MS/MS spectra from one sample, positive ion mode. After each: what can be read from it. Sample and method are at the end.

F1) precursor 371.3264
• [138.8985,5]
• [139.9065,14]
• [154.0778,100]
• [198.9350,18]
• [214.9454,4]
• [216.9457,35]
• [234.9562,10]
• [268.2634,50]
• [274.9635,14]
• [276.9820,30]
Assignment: Composition C21H43N2O3+; not identified further. It comes off at 4.5 min.

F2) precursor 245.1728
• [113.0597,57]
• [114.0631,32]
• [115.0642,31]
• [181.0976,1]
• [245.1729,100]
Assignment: Best ion formula, uncertain: C16H22NO+. The selected precursor is its M+1 isotope peak. It comes off at 3.9 min.

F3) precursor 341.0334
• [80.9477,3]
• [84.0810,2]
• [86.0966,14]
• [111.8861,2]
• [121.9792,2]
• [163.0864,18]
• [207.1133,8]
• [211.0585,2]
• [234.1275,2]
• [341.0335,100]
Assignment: Low-mass fragments fit 86.0966 C5H12N+, 84.0810 C5H10N+. It comes off at 3.0 min.

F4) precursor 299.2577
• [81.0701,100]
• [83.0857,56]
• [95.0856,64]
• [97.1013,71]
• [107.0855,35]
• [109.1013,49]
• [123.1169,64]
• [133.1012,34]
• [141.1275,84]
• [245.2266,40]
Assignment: Losses from the precursor: 3 H2O to 245.2266. Low-mass fragments fit 141.1275 C9H17O+, 123.1169 C9H15+, 109.1013 C8H13+, 97.1013 C7H13+, 95.0856 C7H11+, 83.0857 C6H11+, 81.0701 C6H9+. It comes off at 3.0 min.

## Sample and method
Organism or sample type: Homo sapiens
Instrument: Q Exactive
Sample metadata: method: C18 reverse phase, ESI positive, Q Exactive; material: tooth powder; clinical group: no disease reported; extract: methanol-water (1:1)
Project: phase2 1000 teeth
